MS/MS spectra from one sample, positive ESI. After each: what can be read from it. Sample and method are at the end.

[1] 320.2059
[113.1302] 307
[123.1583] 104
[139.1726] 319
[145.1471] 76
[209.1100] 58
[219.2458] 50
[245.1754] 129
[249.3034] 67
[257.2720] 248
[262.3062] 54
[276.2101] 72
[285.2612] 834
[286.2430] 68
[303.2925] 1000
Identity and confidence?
Ion formula C15H30NO6+; adduct and structure open. A better scan would help confirm this. Some main peaks are unassigned, so the spectrum may be mixed. Elutes at 4.4 min.

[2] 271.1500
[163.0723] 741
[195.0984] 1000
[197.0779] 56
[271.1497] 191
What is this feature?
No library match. No formula scored well. Elutes at 4.1 min.

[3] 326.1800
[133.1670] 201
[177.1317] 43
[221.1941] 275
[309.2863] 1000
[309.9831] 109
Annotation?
Ion formula C13H28NO8+; adduct and structure open. A better scan would help confirm this. Some main peaks are unassigned, so the spectrum may be mixed. Elutes at 4.1 min.

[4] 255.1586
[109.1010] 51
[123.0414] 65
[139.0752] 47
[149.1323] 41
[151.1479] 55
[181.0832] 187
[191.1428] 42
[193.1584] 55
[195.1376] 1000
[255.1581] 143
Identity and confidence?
Ion C14H23O4+, likely [M+H]+ of C14H22O4; structure open. Elutes at 4.1 min.
Annotated peaks: 109.1010 C8H13+; 139.0752 C8H11O2+; 149.1323 C11H17+; 151.1479 C11H19+; 191.1428 C13H19O+ loss of CH2O2 + H2O; 193.1584 C13H21O+ loss of CH2O3; 195.1376 C12H19O2+ loss of C2H4O2; 255.1581 precursor

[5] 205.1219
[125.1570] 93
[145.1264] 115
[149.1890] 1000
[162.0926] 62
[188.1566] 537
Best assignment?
Tentative composition C13H17O2+. A better scan would help confirm this. Some main peaks are unassigned, so the spectrum may be mixed. Elutes at 4.1 min.

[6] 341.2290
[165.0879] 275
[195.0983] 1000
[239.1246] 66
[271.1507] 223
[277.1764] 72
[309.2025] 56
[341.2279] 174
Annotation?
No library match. Candidate ion formulas, none certain: C17H34NaO5+, score 0.12. Elutes at 4.2 min.

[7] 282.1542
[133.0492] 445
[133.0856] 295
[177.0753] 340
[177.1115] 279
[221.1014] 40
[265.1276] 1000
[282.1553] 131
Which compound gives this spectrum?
Tentatively 1,3,6,9,12,15-hexaoxacycloheptadecan-2-one, O=C1OCCOCCOCCOCCOCCO1 (C11H20O7, [M+NH4]+). Class: Organic carbonic acids and derivatives. Elutes at 4.1 min.
Annotated peaks: 133.0492 C5H9O4+; 133.0856 C6H13O3+; 177.0753 C7H13O5+; 177.1115 C8H17O4+; 221.1014 C9H17O6+ loss of C2H7NO; 265.1276 C11H21O7+ loss of NH3; 282.1553 precursor
Chance of each structure for C11H20O7 [M+NH4]+: 1,3,6,9,12,15-hexaoxacycloheptadecan-2-one, O=C1OCCOCCOCCOCCOCCO1: 0.69; 1,3,6,9,12,15-hexaoxacycloheptadecan-4-one, O=C1COCCOCCOCCOCCOCO1: 0.03; something else: 0.28

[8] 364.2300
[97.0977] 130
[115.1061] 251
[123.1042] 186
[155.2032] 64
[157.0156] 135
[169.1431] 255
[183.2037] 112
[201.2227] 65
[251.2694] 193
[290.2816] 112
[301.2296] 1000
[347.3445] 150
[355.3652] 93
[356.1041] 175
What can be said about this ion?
Tentative composition C17H34NO7+. A better scan would help confirm this. Some main peaks are unassigned, so the spectrum may be mixed. Elutes at 4.2 min.

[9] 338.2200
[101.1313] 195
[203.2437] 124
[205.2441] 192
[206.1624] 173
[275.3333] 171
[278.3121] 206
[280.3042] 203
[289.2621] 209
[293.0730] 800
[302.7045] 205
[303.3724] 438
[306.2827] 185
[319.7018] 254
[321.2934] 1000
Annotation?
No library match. No formula scored well. By mass alone: 101.1313 C7H17+. Elutes at 4.3 min.

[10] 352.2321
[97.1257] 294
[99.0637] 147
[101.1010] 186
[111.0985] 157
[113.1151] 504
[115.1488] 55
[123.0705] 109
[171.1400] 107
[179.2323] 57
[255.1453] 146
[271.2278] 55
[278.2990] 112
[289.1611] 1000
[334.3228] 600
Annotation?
Ion formula C16H34NO7+; adduct and structure open. A better scan would help confirm this. Some main peaks are unassigned, so the spectrum may be mixed. Elutes at 4.3 min.

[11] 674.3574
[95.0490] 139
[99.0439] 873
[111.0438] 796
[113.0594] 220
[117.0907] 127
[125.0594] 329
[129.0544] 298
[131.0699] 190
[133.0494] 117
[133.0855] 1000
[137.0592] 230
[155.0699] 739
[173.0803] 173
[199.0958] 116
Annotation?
Ion C29H56NO16+, likely [M+NH4]+ of C29H52O16; structure open. Elutes at 4.4 min.
Annotated peaks: 95.0490 C6H7O+; 99.0439 C5H7O2+; 111.0438 C6H7O2+; 113.0594 C6H9O2+; 117.0907 C6H13O2+; 125.0594 C7H9O2+; 129.0544 C6H9O3+; 131.0699 C6H11O3+; 133.0494 C5H9O4+; 133.0855 C6H13O3+; 137.0592 C8H9O2+; 155.0699 C8H11O3+; 173.0803 C8H13O4+; 199.0958 C10H15O4+

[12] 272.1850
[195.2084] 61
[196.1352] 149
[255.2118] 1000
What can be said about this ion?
Ion formula C14H26NO4+; adduct and structure open. A better scan would help confirm this. Some main peaks are unassigned, so the spectrum may be mixed. Elutes at 4.1 min.

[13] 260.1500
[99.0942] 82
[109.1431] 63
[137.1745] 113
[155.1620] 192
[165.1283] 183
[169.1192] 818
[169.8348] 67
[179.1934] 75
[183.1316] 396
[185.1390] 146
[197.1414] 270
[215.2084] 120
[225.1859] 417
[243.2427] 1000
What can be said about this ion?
Ion formula C12H22NO5+; adduct and structure open. A better scan would help confirm this. Some main peaks are unassigned, so the spectrum may be mixed. Elutes at 4.3 min.

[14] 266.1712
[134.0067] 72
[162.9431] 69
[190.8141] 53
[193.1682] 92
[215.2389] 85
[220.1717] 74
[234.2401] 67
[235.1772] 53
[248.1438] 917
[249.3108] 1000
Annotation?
Ion formula C13H25NNaO3+; adduct and structure open. Another ion of the same compound would help confirm this. Some main peaks are unassigned, so the spectrum may be mixed. Elutes at 4.1 min.

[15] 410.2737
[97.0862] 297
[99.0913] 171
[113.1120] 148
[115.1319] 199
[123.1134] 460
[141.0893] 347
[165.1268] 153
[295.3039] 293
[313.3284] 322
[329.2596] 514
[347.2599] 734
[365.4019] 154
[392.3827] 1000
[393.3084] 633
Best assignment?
Tentative composition C19H40NO8+. A better scan would help confirm this. Some main peaks are unassigned, so the spectrum may be mixed. Elutes at 4.1 min.

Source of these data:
Species: Homo sapiens
MS platform: LTQ Orbitrap Velos
Preparation in this study: MPLEx chloroform/methanol extraction of cell monolayers; lipid (organic) phase analysed by LC-MS/MS on an LTQ Orbitrap Velos, positive mode, HSS T3 column.
Material: primary human airway epithelial cells
Time: 12 h
Method: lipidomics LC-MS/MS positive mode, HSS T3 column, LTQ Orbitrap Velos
Treatment: icMERS-CoV infection
Title: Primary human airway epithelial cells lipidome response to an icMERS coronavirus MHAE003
